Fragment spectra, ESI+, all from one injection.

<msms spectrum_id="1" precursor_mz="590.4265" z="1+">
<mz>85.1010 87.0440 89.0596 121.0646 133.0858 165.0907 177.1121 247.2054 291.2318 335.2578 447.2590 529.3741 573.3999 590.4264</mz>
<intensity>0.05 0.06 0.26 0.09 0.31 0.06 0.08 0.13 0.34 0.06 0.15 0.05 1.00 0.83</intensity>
<ann>"C6H13+" "C4H7O2+" "" "C8H9O+" "" "C10H13O2+" "" "C17H27O+" "C19H31O2+" "" "C22H39O9+" "C29H53O8+ (C2H7NO lost)" "C31H57O9+ (NH3 lost)" "C31H60NO9+ (precursor)"</ann>
</msms>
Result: Tentatively CCCCCCCCCc1ccc(OCCOCCOCCOCCOCCOCCOCCOCCO)cc1 or a related isomer (C31H56O9, [M+NH4]+). This scan alone may not settle the call. Estimated probability 0.52. tR 910 s.
Ranked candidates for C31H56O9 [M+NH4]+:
CCCCCCCCCc1ccc(OCCOCCOCCOCCOCCOCCOCCOCCO)cc1 (35%)
CCCCCCC(C)(C)c1ccc(OCCOCCOCCOCCOCCOCCOCCOCCO)cc1 (9%)
CCCCC(CCCC)c1ccc(OCCOCCOCCOCCOCCOCCOCCOCCO)cc1 (3%)
CCC(C)CCC(CC)c1ccc(OCCOCCOCCOCCOCCOCCOCCOCCO)cc1 (3%)
none of these (50%)

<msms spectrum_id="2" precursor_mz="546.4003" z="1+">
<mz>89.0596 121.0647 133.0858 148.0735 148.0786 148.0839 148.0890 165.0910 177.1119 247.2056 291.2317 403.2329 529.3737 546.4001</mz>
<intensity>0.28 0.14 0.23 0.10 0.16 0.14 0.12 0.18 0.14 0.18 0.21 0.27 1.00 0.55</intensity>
<ann>"" "C8H9O+" "" "" "" "" "" "C10H13O2+" "" "C17H27O+" "C19H31O2+" "C20H35O8+" "C29H53O8+ (NH3 lost)" "C29H56NO8+ (precursor)"</ann>
</msms>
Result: Likely formula C29H52O8 ([M+NH4]+, ion C29H56NO8+). Estimated probability 0.83. tR 911 s.
Ranked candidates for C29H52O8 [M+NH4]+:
CCCCCCCCCc1ccc(OCCOCCOCCOCCOCCOCCOCCO)cc1 (38%)
none of these (62%)

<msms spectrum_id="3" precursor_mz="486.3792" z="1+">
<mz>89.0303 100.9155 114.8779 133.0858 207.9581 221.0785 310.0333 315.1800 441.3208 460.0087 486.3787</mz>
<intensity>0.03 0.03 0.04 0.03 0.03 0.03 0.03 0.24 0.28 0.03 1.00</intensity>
<ann>"" "" "" "" "" "" "" "C16H27O6+" "C25H45O6+ (C2H7N lost)" "" "C27H52NO6+ (precursor)"</ann>
</msms>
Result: Likely formula C27H48O6 ([M+NH4]+, ion C27H52NO6+). This scan alone may not settle the call. Estimated probability 0.90. tR 911 s.

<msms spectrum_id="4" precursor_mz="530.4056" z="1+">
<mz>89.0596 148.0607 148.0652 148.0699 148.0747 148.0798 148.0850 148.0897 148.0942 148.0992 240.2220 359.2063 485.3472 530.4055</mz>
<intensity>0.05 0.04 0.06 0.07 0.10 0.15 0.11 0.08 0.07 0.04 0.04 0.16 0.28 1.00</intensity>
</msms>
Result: Precursor loses C2H7N to 485.3472. By mass alone: 89.0596 C4H9O2+. Possible markers: 89.0596 (polyethylene glycol unit). tR 912 s.

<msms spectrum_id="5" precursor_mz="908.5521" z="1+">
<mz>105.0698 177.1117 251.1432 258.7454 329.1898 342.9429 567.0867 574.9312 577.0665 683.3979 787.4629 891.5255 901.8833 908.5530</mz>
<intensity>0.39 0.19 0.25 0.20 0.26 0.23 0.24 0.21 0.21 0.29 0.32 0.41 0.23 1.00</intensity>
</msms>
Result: Precursor loses NH3 to 891.5255. By mass alone: 105.0698 C8H9+. tR 915 s.

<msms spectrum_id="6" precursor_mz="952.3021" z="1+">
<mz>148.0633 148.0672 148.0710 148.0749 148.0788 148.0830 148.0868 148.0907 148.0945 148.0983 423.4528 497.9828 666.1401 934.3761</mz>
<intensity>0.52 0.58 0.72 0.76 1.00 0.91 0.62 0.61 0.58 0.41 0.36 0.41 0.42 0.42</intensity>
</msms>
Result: No confident match or formula. tR 918 s.

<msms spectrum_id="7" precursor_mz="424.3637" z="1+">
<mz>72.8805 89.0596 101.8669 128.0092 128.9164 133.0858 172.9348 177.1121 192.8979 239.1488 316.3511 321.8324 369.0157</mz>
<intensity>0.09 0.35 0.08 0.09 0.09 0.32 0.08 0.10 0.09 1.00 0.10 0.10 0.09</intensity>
<ann>"" "" "" "" "" "" "" "" "" "C10H23O6+" "" "" ""</ann>
</msms>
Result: Ion formula probably C22H50NO6+. The call may need more than this one scan. Estimated probability 0.77. tR 919 s.
Ranked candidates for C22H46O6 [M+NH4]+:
Laureth-5, CCCCCCCCCCCCOCCOCCOCCOCCOCCO (18%)
CCCCCCCCCCC(C)OCCOCCOCCOCCOCCO (14%)
CCCCCCCCCC(CC)OCCOCCOCCOCCOCCO (7%)
none of these (61%)

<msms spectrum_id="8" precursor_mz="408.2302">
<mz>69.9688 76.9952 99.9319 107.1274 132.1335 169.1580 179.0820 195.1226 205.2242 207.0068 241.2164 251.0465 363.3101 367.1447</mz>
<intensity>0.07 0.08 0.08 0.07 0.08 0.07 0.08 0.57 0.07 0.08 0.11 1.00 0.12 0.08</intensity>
<ann>"" "" "" "" "" "C11H21O+" "" "" "" "" "" "C12H12O4P+" "" ""</ann>
</msms>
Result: Tentatively Isodecyl diphenyl phosphate, CC(C)CCCCCCCOP(=O)(Oc1ccccc1)Oc1ccccc1 or a related isomer (C22H31O4P, [M+NH4]+). Estimated probability 0.51. tR 919 s.
Ranked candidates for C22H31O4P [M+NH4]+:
Isodecyl diphenyl phosphate, CC(C)CCCCCCCOP(=O)(Oc1ccccc1)Oc1ccccc1 (36%)
none of these (64%)

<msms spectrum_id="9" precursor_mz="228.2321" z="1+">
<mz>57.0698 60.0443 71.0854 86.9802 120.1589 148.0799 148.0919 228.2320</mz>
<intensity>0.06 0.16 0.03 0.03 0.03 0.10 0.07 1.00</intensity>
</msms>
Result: Likely formula C14H29NO ([M+H]+, ion C14H30NO+). tR 921 s.

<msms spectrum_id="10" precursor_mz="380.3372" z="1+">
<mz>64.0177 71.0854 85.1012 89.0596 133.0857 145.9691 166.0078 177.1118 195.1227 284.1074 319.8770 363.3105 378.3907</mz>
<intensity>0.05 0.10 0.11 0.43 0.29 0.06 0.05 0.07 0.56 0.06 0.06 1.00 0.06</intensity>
<ann>"" "C5H11+" "C6H13+" "" "" "" "" "" "C8H19O5+" "" "" "C20H43O5+ (NH3 lost)" ""</ann>
</msms>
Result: [M+NH4]+ of C20H42O5; probably 3,6,9,12-Tetraoxatetracosan-1-ol, CCCCCCCCCCCCOCCOCCOCCOCCO or a near isomer. Estimated probability 0.75. tR 922 s.
Ranked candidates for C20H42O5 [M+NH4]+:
3,6,9,12-Tetraoxatetracosan-1-ol, CCCCCCCCCCCCOCCOCCOCCOCCO (75%)
2-[2-[2-[2-(9-methylundecoxy)ethoxy]ethoxy]ethoxy]ethanol, CCC(C)CCCCCCCCOCCOCCOCCOCCO (3%)
2-[2-[2-[2-(10-methylundecoxy)ethoxy]ethoxy]ethoxy]ethanol, CC(C)CCCCCCCCCOCCOCCOCCOCCO (3%)
none of these (19%)

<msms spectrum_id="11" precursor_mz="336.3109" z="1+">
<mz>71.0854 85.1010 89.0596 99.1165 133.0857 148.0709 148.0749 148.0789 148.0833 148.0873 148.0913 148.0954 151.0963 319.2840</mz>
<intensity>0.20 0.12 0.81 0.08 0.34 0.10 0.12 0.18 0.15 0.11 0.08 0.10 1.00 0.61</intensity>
<ann>"C5H11+" "C6H13+" "" "C7H15+" "" "" "" "" "" "" "" "" "C6H15O4+" "C18H39O4+ (NH3 lost)"</ann>
</msms>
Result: Tentatively Triethylene Glycol Monododecyl Ether, CCCCCCCCCCCCOCCOCCOCCO or a related isomer (C18H38O4, [M+NH4]+). Estimated probability 0.69. tR 922 s.
Ranked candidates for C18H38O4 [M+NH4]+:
Triethylene Glycol Monododecyl Ether, CCCCCCCCCCCCOCCOCCOCCO (69%)
2-[2-[2-(10-methylundecoxy)ethoxy]ethoxy]ethanol, CC(C)CCCCCCCCCOCCOCCOCCO (6%)
2-[2-[2-(3-methylundecoxy)ethoxy]ethoxy]ethanol, CCCCCCCCC(C)CCOCCOCCOCCO (5%)
2-[2-[2-(9-methylundecoxy)ethoxy]ethoxy]ethanol, CCC(C)CCCCCCCCOCCOCCOCCO (4%)
2-[2-[2-(5-methylundecoxy)ethoxy]ethoxy]ethanol, CCCCCCC(C)CCCCOCCOCCOCCO (3%)
none of these (13%)

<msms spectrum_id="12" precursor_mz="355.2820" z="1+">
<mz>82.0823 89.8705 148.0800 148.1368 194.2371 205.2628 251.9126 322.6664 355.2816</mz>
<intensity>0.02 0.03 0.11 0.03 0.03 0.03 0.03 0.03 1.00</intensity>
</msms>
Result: Composition C19H40NaO4+; not identified further. Another ion of the same compound would help confirm this. tR 930 s.

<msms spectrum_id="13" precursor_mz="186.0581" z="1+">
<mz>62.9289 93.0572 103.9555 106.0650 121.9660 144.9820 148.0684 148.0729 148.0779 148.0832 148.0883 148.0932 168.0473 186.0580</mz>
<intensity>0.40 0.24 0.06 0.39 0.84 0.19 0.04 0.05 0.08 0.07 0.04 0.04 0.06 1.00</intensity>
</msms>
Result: Reads as metal adduct ion. Estimated probability 0.51. tR 932 s.

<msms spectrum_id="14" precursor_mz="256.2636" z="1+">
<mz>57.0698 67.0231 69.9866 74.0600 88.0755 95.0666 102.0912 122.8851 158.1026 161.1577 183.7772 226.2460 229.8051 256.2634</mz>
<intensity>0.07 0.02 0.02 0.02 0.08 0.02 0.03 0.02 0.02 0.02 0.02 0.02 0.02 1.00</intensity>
<ann>"C4H9+" "" "" "C3H8NO+" "C4H10NO+" "" "C5H12NO+" "" "" "" "" "" "" "C16H34NO+ (precursor)"</ann>
</msms>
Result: Tentatively 4-Dodecylmorpholine, CCCCCCCCCCCCN1CCOCC1 or a related isomer (C16H33NO, [M+H]+). Estimated probability 0.51. tR 933 s.
Ranked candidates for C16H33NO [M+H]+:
4-Dodecylmorpholine, CCCCCCCCCCCCN1CCOCC1 (25%)
Palmitamide, CCCCCCCCCCCCCCCC(N)=O (5%)
none of these (70%)

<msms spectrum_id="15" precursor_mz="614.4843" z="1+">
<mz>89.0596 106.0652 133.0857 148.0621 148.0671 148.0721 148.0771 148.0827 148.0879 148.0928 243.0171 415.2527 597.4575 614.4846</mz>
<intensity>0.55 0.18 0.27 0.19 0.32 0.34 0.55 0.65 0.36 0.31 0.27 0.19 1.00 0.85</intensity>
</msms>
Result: Precursor loses NH3 to 597.4575. By mass alone: 133.0857 C6H13O3+, 106.0652 C7H8N+, 89.0596 C4H9O2+. Possible markers: 133.0857 (polyethylene glycol unit), 89.0596 (polyethylene glycol unit). tR 933 s.

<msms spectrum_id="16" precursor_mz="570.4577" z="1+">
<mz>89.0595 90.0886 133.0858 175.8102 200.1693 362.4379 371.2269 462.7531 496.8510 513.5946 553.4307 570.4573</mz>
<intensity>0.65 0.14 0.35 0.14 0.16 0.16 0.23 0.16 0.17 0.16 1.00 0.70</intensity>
<ann>"C4H9O2+" "" "C6H13O3+" "" "" "" "C16H35O9+" "" "" "" "C29H61O9+ (NH3 lost)" "C29H64NO9+ (precursor)"</ann>
</msms>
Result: Ion formula probably C29H64NO9+. Estimated probability 0.63. tR 934 s.
Ranked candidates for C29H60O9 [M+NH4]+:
CCCCCCCCCCCCCOCCOCCOCCOCCOCCOCCOCCOCCO (12%)
none of these (88%)

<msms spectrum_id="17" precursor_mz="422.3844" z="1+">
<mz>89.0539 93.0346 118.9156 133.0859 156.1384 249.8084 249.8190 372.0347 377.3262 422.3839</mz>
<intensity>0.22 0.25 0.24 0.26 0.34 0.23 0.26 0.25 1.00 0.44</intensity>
<ann>"" "" "" "" "C9H18NO+" "" "" "" "C21H45O5+ (C2H7N lost)" "C23H52NO5+ (precursor)"</ann>
</msms>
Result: Ion formula probably C23H52NO5+. This scan alone may not settle the call. Estimated probability 0.72. tR 935 s.

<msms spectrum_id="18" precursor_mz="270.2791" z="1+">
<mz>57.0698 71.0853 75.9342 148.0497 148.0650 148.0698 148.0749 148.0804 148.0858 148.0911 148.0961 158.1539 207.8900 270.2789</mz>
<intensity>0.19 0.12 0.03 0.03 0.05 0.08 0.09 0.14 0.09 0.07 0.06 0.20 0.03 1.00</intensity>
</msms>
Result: Likely formula C17H35NO ([M+H]+, ion C17H36NO+). tR 937 s.

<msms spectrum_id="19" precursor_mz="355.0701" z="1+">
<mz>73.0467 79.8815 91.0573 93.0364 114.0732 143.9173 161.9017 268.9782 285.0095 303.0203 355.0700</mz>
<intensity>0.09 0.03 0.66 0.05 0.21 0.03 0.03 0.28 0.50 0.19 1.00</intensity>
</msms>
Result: Reads as siloxane background ion. Estimated probability 0.95. tR 939 s.

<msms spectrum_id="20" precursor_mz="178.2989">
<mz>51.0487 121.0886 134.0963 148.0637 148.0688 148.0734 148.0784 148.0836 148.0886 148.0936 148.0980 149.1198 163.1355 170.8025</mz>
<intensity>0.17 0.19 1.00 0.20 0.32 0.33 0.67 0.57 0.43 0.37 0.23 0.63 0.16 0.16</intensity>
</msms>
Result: Unknown. tR 940 s.

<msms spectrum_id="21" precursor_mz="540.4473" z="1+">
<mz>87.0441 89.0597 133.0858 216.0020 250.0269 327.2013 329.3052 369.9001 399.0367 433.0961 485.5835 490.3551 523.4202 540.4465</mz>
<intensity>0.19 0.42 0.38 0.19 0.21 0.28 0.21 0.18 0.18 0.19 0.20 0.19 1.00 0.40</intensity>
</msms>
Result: Ion formula probably C28H62NO8+. This scan alone may not settle the call. tR 947 s.

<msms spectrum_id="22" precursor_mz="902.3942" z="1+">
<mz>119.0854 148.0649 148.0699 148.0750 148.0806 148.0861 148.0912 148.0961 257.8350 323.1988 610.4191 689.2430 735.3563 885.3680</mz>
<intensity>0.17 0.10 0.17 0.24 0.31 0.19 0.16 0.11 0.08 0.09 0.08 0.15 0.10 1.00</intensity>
<ann>"C9H11+" "" "" "" "" "" "" "" "" "C15H32O5P+" "" "C38H43O8P2+" "" "C53H59O8P2+ (NH3 lost)"</ann>
</msms>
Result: Ion formula probably C53H62NO8P2+. Another ion of the same compound would help confirm this. Estimated probability 0.72. tR 951 s.

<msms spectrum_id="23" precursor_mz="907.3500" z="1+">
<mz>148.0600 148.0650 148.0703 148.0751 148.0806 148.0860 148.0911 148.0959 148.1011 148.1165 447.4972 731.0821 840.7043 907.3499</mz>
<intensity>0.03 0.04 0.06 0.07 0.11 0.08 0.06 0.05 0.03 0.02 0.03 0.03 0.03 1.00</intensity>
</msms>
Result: Ion formula probably C53H58NaO8P2+. Another ion of the same compound would help confirm this. tR 952 s.

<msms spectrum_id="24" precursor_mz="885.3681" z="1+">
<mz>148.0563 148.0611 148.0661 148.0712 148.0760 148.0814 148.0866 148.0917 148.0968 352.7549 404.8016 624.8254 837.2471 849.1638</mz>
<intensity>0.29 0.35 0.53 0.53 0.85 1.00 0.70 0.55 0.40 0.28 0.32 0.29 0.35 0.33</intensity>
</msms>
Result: Ion formula probably C53H59O8P2+. This scan alone may not settle the call. Some main peaks are unassigned, so the spectrum may be mixed. tR 954 s.

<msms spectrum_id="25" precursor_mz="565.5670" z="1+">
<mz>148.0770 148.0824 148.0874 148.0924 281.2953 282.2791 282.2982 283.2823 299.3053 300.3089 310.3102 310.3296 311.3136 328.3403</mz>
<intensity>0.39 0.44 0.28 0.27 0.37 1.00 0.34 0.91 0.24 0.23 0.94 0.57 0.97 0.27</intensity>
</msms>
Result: Tentatively N-[2-(hexadecanoylamino)ethyl]octadecanamide, CCCCCCCCCCCCCCCCCC(=O)NCCNC(=O)CCCCCCCCCCCCCCC or a related isomer (C36H72N2O2, [M+H]+). Some main peaks are unassigned, so the spectrum may be mixed. tR 956 s.

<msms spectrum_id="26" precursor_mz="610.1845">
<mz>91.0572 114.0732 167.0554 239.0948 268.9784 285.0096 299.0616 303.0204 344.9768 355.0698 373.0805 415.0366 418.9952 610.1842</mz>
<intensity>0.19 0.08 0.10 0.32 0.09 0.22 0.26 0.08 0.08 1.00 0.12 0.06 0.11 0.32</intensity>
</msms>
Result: Reads as siloxane background ion. Estimated probability 0.95. tR 957 s.

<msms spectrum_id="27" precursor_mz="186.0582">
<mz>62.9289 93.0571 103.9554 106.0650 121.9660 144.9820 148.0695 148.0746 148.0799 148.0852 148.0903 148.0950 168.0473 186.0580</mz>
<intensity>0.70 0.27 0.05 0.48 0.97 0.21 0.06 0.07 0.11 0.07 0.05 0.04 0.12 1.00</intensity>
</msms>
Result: Reads as metal adduct ion. Estimated probability 0.51. tR 958 s.

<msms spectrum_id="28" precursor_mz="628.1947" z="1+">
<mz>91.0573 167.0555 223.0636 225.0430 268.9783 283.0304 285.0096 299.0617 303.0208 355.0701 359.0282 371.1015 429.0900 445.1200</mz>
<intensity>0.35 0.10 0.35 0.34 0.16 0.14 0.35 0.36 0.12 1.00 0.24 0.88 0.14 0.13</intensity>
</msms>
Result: Reads as siloxane background ion. Estimated probability 0.95. tR 959 s.

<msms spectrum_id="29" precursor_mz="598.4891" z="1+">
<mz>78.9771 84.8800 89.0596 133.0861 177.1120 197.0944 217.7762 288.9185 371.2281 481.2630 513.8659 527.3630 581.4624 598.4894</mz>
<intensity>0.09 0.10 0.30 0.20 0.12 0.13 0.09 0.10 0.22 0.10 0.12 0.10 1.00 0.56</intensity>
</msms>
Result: Precursor loses NH3 to 581.4624. By mass alone: 133.0861 C6H13O3+, 89.0596 C4H9O2+. Possible markers: 133.0861 (polyethylene glycol unit), 89.0596 (polyethylene glycol unit). tR 961 s.

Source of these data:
Organism or sample type: Escherichia coli
Instrument: Orbitrap Fusion Lumos
Preparation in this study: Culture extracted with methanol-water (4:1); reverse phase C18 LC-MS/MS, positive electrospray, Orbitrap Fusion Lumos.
Sample: treatment: untreated; genotype: expressing Bifidobacterium bile salt hydrolase; bile acid set: unconjugated (CD); strain: BL21(DE3); method: C18 reverse phase, positive ESI, Orbitrap Fusion Lumos; material: bacterial culture; extract: methanol-water (4:1)
Study: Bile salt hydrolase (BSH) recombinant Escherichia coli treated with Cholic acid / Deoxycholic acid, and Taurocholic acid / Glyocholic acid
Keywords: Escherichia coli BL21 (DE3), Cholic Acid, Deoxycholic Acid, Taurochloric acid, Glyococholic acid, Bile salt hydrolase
